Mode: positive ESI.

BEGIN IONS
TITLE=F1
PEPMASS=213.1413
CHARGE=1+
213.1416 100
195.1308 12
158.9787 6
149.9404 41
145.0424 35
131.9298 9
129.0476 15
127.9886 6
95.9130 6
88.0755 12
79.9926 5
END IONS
Reads as inorganic or metal-containing ion. A better scan would help confirm this. (p = 0.78). RT = 3.6 min

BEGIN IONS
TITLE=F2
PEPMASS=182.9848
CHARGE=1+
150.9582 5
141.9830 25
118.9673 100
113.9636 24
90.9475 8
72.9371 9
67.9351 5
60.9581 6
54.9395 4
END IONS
Reads as inorganic or metal-containing ion. (p = 0.80). RT = 3.7 min

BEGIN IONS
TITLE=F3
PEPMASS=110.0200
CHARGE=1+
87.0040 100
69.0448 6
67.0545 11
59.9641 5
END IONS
Reads as magnesium adduct ion (MgC2H4N3O+). A better scan would help confirm this. (p = 0.90). RT = 3.8 min

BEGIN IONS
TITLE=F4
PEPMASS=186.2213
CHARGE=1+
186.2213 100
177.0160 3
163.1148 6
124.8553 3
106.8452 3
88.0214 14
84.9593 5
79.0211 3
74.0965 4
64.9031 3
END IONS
Composition C12H28N+; not identified further. RT = 3.9 min

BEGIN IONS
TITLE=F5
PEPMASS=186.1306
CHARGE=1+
186.1276 46
88.0217 100 C3H6NS+ (C7H14 lost)
83.0857 20 C6H11+
79.0212 35
74.0965 48 C4H12N+
69.0661 22
67.9899 19
END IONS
Tentative composition C10H20NS+. (p = 0.78). RT = 3.9 min

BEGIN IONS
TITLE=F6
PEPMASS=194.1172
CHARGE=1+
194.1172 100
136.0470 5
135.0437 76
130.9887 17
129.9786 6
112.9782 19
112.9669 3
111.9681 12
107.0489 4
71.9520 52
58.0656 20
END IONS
C11H16NO2+; most likely C11H16NO2 as [M]+. No structure assigned. RT = 4.0 min

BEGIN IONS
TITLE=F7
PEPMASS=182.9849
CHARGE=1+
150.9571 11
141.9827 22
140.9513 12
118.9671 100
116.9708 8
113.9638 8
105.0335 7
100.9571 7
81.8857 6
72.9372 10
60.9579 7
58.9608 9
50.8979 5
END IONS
Reads as inorganic or metal-containing ion. (p = 0.80). RT = 4.0 min

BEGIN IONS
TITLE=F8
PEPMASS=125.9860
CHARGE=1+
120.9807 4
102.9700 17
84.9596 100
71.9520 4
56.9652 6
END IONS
Reads as calcium adduct ion (CaC3H4NO2+). (p = 0.65). RT = 4.1 min

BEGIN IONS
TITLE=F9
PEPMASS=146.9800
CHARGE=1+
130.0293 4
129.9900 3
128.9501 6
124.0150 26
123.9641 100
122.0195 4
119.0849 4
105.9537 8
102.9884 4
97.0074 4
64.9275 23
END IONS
Reads as inorganic or metal-containing ion. A better scan would help confirm this. (p = 0.78). RT = 4.2 min

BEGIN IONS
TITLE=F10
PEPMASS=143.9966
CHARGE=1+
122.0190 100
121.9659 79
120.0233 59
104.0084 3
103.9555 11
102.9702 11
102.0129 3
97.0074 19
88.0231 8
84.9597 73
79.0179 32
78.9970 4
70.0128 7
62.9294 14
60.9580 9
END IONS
Reads as inorganic or metal-containing ion. A better scan would help confirm this. (p = 0.78). RT = 4.3 min

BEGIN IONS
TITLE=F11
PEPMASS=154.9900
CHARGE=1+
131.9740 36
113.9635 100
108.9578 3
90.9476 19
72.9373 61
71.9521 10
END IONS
Reads as inorganic or metal-containing ion. (p = 0.80). RT = 4.3 min

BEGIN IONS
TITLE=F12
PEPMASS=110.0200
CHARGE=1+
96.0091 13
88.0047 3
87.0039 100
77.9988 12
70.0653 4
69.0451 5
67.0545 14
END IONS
Reads as magnesium adduct ion (MgC2H4N3O+). A better scan would help confirm this. (p = 0.90). RT = 4.3 min

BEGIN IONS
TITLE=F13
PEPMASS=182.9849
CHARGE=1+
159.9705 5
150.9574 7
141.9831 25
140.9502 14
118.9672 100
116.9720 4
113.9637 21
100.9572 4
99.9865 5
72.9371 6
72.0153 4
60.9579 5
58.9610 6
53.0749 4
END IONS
Reads as inorganic or metal-containing ion. (p = 0.80). RT = 4.4 min

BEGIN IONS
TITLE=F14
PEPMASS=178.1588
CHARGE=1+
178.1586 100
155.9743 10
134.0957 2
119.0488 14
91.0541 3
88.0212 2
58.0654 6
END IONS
Tentative composition C12H20N+. RT = 4.4 min

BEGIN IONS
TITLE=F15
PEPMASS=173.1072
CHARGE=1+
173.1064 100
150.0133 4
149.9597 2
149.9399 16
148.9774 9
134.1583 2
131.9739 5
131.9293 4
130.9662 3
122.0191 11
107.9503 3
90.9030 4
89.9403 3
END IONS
Composition C11H13N2+; not identified further. A better scan would help confirm this. RT = 4.4 min

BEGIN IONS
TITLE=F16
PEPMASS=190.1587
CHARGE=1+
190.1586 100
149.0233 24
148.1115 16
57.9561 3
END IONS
C13H20N+; most likely C13H19N as [M+H]+. No structure assigned. RT = 4.5 min

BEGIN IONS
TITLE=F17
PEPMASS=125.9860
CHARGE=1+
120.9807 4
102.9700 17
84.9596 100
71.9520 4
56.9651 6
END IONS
Reads as calcium adduct ion (CaC3H4NO2+). (p = 0.65). RT = 4.5 min

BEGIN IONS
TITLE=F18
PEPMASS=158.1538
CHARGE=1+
158.1537 100 precursor
135.9696 3
117.9592 11
102.0912 42 C5H12NO+ (C4H8 lost)
76.9331 3
57.0702 12 C4H9+
END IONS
C9H20NO+; most likely C9H19NO as [M+H]+. No structure assigned. A better scan would help confirm this. (p = 0.92). RT = 4.6 min

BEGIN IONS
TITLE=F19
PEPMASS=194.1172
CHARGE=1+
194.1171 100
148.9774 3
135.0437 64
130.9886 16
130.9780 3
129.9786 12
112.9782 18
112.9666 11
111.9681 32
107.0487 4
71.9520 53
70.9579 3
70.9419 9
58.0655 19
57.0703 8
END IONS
C11H16NO2+; most likely C11H16NO2 as [M]+. No structure assigned. RT = 4.7 min

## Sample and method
Mass spectrometer: Q Exactive
Method: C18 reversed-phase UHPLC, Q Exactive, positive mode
Run type: blank
Dataset: SEED - Rat Cecum
